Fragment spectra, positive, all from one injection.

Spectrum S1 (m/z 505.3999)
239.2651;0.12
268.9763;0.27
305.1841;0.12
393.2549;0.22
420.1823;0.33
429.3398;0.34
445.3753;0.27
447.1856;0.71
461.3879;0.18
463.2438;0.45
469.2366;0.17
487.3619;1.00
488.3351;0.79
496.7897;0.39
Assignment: Best ion formula, uncertain: C30H53N2O4+. A better scan would help confirm this. Observed at 28.7 min.

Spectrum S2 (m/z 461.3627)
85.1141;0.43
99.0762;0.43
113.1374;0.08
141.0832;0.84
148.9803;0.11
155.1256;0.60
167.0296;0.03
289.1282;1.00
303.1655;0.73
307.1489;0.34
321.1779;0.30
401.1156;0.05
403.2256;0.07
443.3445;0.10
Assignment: Best ion formula, uncertain: C29H49O4+. This ion alone may not settle the call. Some main peaks are unassigned, so the spectrum may be mixed. Observed at 28.8 min.

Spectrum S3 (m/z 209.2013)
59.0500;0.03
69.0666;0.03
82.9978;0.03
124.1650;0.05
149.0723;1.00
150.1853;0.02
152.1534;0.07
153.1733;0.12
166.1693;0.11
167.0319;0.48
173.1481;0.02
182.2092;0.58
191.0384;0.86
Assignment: Ion formula C13H25N2+; adduct and structure open. A better scan would help confirm this. Some main peaks are unassigned, so the spectrum may be mixed. Observed at 28.9 min.

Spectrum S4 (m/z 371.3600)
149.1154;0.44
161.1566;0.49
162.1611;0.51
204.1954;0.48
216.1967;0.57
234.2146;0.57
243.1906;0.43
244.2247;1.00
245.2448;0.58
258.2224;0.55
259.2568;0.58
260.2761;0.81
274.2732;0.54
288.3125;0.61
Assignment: Small ions: 162.1611 C7H20N3O+. Observed at 29.0 min.

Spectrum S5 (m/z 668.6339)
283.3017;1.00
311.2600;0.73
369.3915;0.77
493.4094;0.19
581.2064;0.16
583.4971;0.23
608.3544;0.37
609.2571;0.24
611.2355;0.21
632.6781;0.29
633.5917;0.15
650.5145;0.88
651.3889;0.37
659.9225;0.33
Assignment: Best ion formula, uncertain: C45H82NO2+. A better scan would help confirm this. Observed at 29.1 min.

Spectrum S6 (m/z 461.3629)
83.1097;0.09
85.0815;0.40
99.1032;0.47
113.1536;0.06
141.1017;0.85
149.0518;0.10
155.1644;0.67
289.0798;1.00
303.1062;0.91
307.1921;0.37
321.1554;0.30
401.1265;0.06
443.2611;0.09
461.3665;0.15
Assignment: Best ion formula, uncertain: C29H49O4+. This ion alone may not settle the call. Some main peaks are unassigned, so the spectrum may be mixed. Observed at 29.3 min.

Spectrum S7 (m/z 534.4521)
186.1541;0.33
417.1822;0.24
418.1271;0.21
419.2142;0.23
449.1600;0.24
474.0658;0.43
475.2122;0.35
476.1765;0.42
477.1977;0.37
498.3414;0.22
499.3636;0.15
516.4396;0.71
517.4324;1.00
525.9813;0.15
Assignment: Best ion formula, uncertain: C33H60NO4+. Observed at 29.5 min.

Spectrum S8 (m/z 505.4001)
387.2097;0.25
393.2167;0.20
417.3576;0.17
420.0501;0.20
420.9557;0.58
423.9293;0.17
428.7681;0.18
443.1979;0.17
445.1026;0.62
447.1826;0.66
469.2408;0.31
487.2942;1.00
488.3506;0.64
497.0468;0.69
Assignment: Best ion formula, uncertain: C30H53N2O4+. A better scan would help confirm this. Some main peaks are unassigned, so the spectrum may be mixed. Observed at 29.6 min.

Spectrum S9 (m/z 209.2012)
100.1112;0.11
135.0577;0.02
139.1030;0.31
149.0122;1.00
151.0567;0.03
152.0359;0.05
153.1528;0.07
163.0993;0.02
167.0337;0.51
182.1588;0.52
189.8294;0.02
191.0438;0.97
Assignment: Ion formula C13H25N2+; adduct and structure open. A better scan would help confirm this. Some main peaks are unassigned, so the spectrum may be mixed. Observed at 29.8 min.

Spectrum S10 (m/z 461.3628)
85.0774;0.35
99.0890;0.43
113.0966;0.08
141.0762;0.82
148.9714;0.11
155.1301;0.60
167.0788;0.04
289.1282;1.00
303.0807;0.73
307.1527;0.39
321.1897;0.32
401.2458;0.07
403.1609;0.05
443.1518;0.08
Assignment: Best ion formula, uncertain: C29H49O4+. This ion alone may not settle the call. Some main peaks are unassigned, so the spectrum may be mixed. Observed at 30.0 min.

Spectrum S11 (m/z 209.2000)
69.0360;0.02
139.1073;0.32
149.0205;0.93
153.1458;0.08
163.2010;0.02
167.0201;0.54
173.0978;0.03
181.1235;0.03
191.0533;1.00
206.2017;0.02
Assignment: Likely siloxane background ion. A better scan would help confirm this. Observed at 30.1 min.

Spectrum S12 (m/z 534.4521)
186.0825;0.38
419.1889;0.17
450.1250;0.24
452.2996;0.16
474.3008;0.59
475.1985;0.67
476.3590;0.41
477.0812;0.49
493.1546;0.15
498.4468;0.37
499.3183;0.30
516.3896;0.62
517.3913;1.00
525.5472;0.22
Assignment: Best ion formula, uncertain: C33H60NO4+. A better scan would help confirm this. Some main peaks are unassigned, so the spectrum may be mixed. Observed at 30.2 min.

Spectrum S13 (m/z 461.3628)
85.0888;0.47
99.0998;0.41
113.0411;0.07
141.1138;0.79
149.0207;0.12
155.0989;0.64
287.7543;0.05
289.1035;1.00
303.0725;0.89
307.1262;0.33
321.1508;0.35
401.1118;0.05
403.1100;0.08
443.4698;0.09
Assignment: Best ion formula, uncertain: C29H49O4+. This ion alone may not settle the call. Some main peaks are unassigned, so the spectrum may be mixed. Observed at 30.4 min.

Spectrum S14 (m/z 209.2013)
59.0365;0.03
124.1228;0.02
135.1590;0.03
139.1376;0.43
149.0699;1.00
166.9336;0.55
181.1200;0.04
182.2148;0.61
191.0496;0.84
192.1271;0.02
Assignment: Ion formula C13H25N2+; adduct and structure open. A better scan would help confirm this. Some main peaks are unassigned, so the spectrum may be mixed. Observed at 30.5 min.

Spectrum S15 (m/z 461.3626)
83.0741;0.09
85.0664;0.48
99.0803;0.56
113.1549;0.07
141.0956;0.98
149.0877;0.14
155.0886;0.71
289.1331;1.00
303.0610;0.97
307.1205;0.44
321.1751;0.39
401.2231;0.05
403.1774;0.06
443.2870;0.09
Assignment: Best ion formula, uncertain: C29H49O4+. This ion alone may not settle the call. Some main peaks are unassigned, so the spectrum may be mixed. Observed at 30.7 min.

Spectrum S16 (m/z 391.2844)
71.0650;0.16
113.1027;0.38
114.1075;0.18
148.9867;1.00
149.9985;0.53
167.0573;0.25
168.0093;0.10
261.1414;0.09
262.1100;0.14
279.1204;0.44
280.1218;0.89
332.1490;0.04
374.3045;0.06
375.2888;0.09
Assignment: Best ion formula, uncertain: C24H39O4+. A better scan would help confirm this. Some main peaks are unassigned, so the spectrum may be mixed. Observed at 30.8 min.

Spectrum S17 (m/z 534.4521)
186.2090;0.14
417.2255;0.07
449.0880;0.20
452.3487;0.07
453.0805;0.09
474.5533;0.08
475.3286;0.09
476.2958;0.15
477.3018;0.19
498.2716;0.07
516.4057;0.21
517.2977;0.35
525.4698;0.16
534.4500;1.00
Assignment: Best ion formula, uncertain: C33H60NO4+. A better scan would help confirm this. Observed at 30.9 min.

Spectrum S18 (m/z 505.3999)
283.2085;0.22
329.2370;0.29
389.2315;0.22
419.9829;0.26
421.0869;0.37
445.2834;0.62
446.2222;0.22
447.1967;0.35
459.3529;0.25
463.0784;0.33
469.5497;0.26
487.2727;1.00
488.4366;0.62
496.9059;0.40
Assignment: Best ion formula, uncertain: C30H53N2O4+. A better scan would help confirm this. Some main peaks are unassigned, so the spectrum may be mixed. Observed at 30.9 min.

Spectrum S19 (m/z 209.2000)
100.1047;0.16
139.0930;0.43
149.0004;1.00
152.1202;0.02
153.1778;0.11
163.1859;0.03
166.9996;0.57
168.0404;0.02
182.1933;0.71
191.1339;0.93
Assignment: Ion formula C13H25N2+; adduct and structure open. A better scan would help confirm this. Some main peaks are unassigned, so the spectrum may be mixed. Observed at 31.0 min.

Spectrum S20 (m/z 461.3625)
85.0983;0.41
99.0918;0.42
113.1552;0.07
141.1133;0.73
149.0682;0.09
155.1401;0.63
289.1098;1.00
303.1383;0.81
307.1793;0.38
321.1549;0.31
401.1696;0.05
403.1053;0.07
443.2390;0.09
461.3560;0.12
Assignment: Best ion formula, uncertain: C29H49O4+. This ion alone may not settle the call. Some main peaks are unassigned, so the spectrum may be mixed. Observed at 31.3 min.

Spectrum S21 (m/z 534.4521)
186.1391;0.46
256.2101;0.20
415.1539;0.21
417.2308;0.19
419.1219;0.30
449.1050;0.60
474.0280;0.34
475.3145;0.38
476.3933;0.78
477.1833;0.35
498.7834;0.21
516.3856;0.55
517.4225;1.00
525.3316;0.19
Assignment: Best ion formula, uncertain: C33H60NO4+. A better scan would help confirm this. Observed at 31.5 min.

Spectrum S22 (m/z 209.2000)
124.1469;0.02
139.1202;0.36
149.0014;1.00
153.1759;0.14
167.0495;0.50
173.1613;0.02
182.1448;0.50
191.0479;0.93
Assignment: Best ion formula, uncertain: C13H25N2+. A better scan would help confirm this. Some main peaks are unassigned, so the spectrum may be mixed. Observed at 31.6 min.

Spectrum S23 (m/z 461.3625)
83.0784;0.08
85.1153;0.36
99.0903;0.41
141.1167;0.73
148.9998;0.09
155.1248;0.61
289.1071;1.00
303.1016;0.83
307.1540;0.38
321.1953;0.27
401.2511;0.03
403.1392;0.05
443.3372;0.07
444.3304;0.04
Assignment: Best ion formula, uncertain: C29H49O4+. This ion alone may not settle the call. Some main peaks are unassigned, so the spectrum may be mixed. Observed at 31.6 min.

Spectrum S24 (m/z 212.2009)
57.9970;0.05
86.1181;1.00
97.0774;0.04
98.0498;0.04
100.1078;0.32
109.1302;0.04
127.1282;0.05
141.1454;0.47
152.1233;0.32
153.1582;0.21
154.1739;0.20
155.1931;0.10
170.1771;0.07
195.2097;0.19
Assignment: Best ion formula, uncertain: C13H26NO+. A better scan would help confirm this. Some main peaks are unassigned, so the spectrum may be mixed. Observed at 31.7 min.

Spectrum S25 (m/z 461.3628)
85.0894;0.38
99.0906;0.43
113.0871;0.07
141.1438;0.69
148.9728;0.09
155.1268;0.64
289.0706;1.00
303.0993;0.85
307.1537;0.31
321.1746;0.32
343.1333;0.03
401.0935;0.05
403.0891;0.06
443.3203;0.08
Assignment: Best ion formula, uncertain: C29H49O4+. This ion alone may not settle the call. Some main peaks are unassigned, so the spectrum may be mixed. Observed at 32.0 min.

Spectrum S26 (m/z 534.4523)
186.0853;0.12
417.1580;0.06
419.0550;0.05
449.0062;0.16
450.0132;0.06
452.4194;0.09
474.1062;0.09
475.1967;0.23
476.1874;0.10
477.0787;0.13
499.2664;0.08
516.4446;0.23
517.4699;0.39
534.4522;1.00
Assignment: Best ion formula, uncertain: C33H60NO4+. A better scan would help confirm this. Observed at 32.2 min.

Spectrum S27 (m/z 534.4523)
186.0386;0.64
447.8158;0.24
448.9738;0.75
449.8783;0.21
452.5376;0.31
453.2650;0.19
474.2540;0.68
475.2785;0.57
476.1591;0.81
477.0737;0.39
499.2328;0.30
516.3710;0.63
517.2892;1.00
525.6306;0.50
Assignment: Best ion formula, uncertain: C33H60NO4+. A better scan would help confirm this. Some main peaks are unassigned, so the spectrum may be mixed. Observed at 32.7 min.

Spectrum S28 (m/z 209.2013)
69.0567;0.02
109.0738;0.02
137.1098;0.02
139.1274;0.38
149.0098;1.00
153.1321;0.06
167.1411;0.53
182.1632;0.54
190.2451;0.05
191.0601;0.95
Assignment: Ion formula C13H25N2+; adduct and structure open. A better scan would help confirm this. Some main peaks are unassigned, so the spectrum may be mixed. Observed at 33.0 min.

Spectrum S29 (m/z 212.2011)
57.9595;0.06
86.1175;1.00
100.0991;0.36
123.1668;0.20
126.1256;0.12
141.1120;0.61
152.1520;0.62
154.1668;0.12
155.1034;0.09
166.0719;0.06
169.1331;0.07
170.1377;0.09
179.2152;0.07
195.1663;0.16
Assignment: Best ion formula, uncertain: C13H26NO+. A better scan would help confirm this. Some main peaks are unassigned, so the spectrum may be mixed. Observed at 33.4 min.

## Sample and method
Organism: Homo sapiens
Instrument: LTQ Velos ETD
Clinical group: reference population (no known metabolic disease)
Method: lipidomics LC-MS/MS positive mode
Material: cerebrospinal fluid
Project: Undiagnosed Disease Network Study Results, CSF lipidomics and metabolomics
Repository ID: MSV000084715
